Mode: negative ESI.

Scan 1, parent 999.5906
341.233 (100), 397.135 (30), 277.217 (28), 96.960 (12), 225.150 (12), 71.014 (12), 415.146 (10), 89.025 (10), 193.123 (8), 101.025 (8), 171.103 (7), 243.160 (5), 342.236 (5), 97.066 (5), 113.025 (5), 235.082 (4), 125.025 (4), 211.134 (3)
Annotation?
Tentative composition C52H87O18-. Estimated probability 0.78. Collision energy 27.5.
Fragment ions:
- 71.014: C3H3O2-
- 89.025: C3H5O3-
- 97.066: C6H9O-
- 101.025: C4H5O3-
- 113.025: C5H5O3-
- 171.103: C9H15O3-
- 193.123: C12H17O2-
- 225.150: C13H21O3-
- 243.160: C13H23O4-
- 277.217: C18H29O2-
- 341.233: C19H33O5-
- 397.135: C15H25O12-
- 415.146: C15H27O13-

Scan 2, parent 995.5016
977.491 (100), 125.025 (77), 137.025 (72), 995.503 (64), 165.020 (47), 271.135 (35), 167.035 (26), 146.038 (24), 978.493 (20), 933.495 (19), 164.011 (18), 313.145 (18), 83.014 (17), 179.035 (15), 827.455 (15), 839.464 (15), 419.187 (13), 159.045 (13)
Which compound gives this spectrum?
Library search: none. Formula: undetermined. Losses from the precursor: H2O to 977.491. Small ions: 125.025 C6H5O3-, 83.014 C4H3O2-. Collision energy 27.5.

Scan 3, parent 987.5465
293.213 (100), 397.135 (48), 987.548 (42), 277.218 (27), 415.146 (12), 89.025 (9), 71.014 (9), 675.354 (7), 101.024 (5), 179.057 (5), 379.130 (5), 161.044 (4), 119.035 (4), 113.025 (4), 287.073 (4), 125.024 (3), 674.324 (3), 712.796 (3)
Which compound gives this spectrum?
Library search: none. Formula: undetermined. Small ions: 89.025 C3H5O3-, 71.014 C3H3O2-. Collision energy 27.5.

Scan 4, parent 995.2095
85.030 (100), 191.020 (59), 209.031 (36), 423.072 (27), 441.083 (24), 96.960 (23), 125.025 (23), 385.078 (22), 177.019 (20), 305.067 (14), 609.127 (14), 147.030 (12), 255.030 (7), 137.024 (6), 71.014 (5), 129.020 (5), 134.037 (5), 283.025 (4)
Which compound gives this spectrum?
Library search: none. Formula: undetermined. Small ions: 147.030 C5H7O5-, 137.024 C7H5O3-, 125.025 C6H5O3-, 85.030 C4H5O2-, 71.014 C3H3O2-. Collision energy 27.5.

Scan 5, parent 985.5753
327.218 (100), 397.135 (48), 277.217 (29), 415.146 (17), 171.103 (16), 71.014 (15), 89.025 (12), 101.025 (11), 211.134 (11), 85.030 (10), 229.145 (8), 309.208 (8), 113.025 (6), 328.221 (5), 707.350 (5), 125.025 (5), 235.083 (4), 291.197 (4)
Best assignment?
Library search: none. Formula: undetermined. Small ions: 171.103 C9H15O3-, 113.025 C5H5O3-, 101.025 C4H5O3-, 89.025 C3H5O3-, 85.030 C4H5O2-, 71.014 C3H3O2-. Collision energy 27.5.

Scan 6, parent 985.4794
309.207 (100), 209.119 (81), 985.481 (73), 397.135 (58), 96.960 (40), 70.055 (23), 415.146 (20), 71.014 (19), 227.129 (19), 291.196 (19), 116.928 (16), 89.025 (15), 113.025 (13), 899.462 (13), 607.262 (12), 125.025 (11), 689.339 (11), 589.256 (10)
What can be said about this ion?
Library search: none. Formula: undetermined. Small ions: 125.025 C6H5O3-, 113.025 C5H5O3-, 89.025 C3H5O3-, 71.014 C3H3O2-. Often a marker: 89.025 (lactate); isomers are possible. Collision energy 27.5.

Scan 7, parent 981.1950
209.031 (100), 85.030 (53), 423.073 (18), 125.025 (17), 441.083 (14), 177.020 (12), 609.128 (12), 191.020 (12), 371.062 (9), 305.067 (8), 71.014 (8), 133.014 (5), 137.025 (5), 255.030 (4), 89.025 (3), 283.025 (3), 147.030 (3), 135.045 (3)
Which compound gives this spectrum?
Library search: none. Formula: undetermined. Small ions: 125.025 C6H5O3-, 85.030 C4H5O2-, 71.014 C3H3O2-. Collision energy 27.5.

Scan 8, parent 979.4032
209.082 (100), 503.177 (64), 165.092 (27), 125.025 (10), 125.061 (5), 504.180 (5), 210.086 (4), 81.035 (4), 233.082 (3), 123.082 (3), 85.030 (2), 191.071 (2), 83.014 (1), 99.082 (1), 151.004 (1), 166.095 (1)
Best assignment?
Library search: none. Formula: undetermined. Small ions: 125.061 C7H9O2-, 125.025 C6H5O3-. Collision energy 27.5.

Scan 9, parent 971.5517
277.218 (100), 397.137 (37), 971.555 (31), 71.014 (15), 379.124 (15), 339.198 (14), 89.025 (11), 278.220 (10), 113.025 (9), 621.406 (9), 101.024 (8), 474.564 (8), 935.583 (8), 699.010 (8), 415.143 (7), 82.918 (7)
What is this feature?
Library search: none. Formula: undetermined. Small ions: 101.024 C4H5O3-, 89.025 C3H5O3-, 71.014 C3H3O2-. Collision energy 27.5.

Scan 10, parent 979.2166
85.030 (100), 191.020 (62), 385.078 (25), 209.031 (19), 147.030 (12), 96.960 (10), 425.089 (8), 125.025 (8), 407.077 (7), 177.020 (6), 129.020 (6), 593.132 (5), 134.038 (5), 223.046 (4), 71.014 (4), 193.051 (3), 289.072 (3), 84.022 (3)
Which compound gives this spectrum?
Tentative composition C46H43O24-. Estimated probability 0.61. Collision energy 27.5.
Fragment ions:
- 71.014: C3H3O2-
- 85.030: C4H5O2-
- 125.025: C6H5O3-
- 129.020: C5H5O4-
- 147.030: C5H7O5-
- 177.020: C9H5O4-
- 191.020: C6H7O7-
- 209.031: C6H9O8-
- 223.046: C7H11O8-
- 385.078: C16H17O11-
- 407.077: C22H15O8-
- 425.089: C22H17O9-
- 593.132: C30H25O13-

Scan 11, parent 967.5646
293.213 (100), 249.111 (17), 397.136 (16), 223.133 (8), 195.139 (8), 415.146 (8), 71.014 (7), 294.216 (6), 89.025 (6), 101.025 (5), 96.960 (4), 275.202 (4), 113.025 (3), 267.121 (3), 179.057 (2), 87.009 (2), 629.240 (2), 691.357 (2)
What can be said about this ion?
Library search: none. Formula: undetermined. Small ions: 89.025 C3H5O3-, 71.014 C3H3O2-. Collision energy 27.5.

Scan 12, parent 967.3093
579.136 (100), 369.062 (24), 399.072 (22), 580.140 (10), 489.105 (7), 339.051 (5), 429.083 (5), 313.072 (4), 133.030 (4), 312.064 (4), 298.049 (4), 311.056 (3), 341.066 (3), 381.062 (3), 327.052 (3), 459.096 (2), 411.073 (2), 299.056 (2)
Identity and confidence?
Tentative composition C44H55O24-. Estimated probability 0.61. Collision energy 27.5.
Fragment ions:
- 133.030: C8H5O2-
- 313.072: C17H13O6-
- 339.051: C18H11O7-
- 369.062: C19H13O8-
- 399.072: C20H15O9-
- 429.083: C21H17O10-
- 489.105: C23H21O12-
- 579.136: C26H27O15-

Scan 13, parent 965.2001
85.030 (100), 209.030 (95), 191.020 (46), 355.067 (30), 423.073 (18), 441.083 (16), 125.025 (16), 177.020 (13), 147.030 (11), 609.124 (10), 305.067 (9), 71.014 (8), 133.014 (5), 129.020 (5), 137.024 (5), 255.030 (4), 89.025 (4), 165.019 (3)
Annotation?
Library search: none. Formula: undetermined. Small ions: 147.030 C5H7O5-, 125.025 C6H5O3-, 85.030 C4H5O2-, 71.014 C3H3O2-. Collision energy 27.5.

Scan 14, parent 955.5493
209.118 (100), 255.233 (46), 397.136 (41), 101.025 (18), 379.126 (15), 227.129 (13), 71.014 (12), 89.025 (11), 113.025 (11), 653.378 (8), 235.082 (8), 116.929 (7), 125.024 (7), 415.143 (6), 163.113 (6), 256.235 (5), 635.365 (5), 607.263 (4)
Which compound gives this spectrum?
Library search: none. Formula: undetermined. Small ions: 163.113 C11H15O-, 125.024 C6H5O3-, 113.025 C5H5O3-, 101.025 C4H5O3-, 89.025 C3H5O3-, 71.014 C3H3O2-. Collision energy 27.5.

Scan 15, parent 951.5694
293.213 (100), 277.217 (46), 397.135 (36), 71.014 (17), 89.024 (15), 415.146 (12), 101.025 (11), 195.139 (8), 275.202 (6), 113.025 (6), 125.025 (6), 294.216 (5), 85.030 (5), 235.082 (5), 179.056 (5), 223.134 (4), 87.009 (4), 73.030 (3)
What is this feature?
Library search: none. Formula: undetermined. Small ions: 125.025 C6H5O3-, 113.025 C5H5O3-, 101.025 C4H5O3-, 89.024 C3H5O3-, 71.014 C3H3O2-. Often a marker: 89.024 (lactate); isomers are possible. Collision energy 27.5.

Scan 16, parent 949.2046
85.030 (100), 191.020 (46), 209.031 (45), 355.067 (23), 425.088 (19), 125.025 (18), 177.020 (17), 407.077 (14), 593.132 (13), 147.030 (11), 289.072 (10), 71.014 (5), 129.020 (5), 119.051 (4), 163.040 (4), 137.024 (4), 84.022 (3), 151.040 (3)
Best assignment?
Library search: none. Formula: undetermined. Small ions: 147.030 C5H7O5-, 129.020 C5H5O4-, 125.025 C6H5O3-, 85.030 C4H5O2-, 71.014 C3H3O2-. Collision energy 27.5.

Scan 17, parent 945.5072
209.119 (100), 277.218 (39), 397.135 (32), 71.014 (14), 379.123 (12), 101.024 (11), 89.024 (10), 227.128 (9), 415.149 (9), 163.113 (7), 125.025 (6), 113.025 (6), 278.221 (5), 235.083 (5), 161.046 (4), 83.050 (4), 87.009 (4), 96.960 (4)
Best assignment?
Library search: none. Formula: undetermined. Small ions: 163.113 C11H15O-, 125.025 C6H5O3-, 113.025 C5H5O3-, 101.024 C4H5O3-, 89.024 C3H5O3-, 71.014 C3H3O2-. Collision energy 27.5.

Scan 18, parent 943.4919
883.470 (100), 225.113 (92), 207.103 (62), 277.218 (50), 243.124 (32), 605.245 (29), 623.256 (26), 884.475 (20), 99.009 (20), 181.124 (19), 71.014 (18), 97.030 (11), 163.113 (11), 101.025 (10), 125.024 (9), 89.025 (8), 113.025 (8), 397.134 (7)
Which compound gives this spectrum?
Tentative composition C47H75O19-. Estimated probability 0.81. Collision energy 27.5.
Fragment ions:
- 71.014: C3H3O2-
- 89.025: C3H5O3-
- 97.030: C5H5O2-
- 99.009: C4H3O3-
- 101.025: C4H5O3-
- 113.025: C5H5O3-
- 125.024: C6H5O3-
- 163.113: C11H15O-
- 181.124: C11H17O2-
- 207.103: C12H15O3-
- 225.113: C12H17O4-
- 243.124: C12H19O5-
- 277.218: C18H29O2-
- 605.245: C27H41O15-
- 623.256: C27H43O16-
- 883.470: C45H71O17- (C2H4O2 lost)

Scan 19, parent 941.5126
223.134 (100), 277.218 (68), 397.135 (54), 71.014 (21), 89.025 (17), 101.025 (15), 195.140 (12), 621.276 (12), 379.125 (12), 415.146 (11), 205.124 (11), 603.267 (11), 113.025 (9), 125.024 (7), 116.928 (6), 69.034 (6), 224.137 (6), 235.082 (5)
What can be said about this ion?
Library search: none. Formula: undetermined. Small ions: 125.024 C6H5O3-, 113.025 C5H5O3-, 101.025 C4H5O3-, 89.025 C3H5O3-, 71.014 C3H3O2-, 69.034 C4H5O-. Often a marker: 89.025 (lactate); isomers are possible. Collision energy 27.5.

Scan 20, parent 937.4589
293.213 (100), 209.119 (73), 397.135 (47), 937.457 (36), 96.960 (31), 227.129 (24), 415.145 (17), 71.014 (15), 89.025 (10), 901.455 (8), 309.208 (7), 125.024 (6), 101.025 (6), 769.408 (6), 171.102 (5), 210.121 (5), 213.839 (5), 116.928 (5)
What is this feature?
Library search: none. Formula: undetermined. Small ions: 125.024 C6H5O3-, 101.025 C4H5O3-, 89.025 C3H5O3-, 71.014 C3H3O2-. Collision energy 27.5.

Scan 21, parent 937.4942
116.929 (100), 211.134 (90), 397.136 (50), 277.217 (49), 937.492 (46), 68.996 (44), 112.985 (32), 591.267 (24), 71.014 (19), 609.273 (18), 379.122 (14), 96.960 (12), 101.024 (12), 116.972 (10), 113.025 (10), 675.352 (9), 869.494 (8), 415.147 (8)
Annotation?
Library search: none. Formula: undetermined. Small ions: 113.025 C5H5O3-, 101.024 C4H5O3-, 71.014 C3H3O2-. Collision energy 27.5.

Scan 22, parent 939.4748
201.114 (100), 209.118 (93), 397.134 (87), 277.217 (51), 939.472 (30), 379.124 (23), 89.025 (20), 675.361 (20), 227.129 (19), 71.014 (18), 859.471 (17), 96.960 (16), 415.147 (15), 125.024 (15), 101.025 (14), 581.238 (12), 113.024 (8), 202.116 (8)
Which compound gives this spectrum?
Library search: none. Formula: undetermined. Small ions: 125.024 C6H5O3-, 113.024 C5H5O3-, 101.025 C4H5O3-, 89.025 C3H5O3-, 71.014 C3H3O2-. Often a marker: 89.025 (lactate); isomers are possible. Collision energy 27.5.

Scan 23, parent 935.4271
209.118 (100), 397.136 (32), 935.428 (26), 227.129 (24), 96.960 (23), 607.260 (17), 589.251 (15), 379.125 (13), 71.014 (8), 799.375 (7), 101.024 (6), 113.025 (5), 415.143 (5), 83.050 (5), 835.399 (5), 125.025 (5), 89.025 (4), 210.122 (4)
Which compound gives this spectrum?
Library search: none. Formula: undetermined. Small ions: 113.025 C5H5O3-, 101.024 C4H5O3-, 71.014 C3H3O2-. Collision energy 27.5.

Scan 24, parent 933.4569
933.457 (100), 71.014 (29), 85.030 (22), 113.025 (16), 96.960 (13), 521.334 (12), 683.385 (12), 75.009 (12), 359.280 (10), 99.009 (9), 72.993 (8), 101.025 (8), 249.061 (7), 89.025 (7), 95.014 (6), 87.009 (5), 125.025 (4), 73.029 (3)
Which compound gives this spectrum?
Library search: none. Formula: undetermined. Small ions: 125.025 C6H5O3-, 113.025 C5H5O3-, 101.025 C4H5O3-, 99.009 C4H3O3-, 95.014 C5H3O2-, 89.025 C3H5O3-, 87.009 C3H3O3-, 85.030 C4H5O2-, 75.009 C2H3O3-, 73.029 C3H5O2-, 72.993 C2HO3-, 71.014 C3H3O2-. Often a marker: 113.025 (hexuronic acid or hexose fragment), 89.025 (lactate); isomers are possible. Collision energy 27.5.

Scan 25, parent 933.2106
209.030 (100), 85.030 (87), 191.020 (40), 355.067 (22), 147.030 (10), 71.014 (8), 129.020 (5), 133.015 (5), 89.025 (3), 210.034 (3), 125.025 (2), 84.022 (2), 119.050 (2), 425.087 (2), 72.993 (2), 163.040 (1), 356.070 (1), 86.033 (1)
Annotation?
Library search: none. Formula: undetermined. Small ions: 147.030 C5H7O5-, 85.030 C4H5O2-, 71.014 C3H3O2-. Collision energy 27.5.

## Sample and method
Organism listed for the study: Rhynchosia volubilis
Acquired on: Q Exactive
Data set: Reference metabolome of Rhynchosia volubilis, several tissues, redundant spectra removed
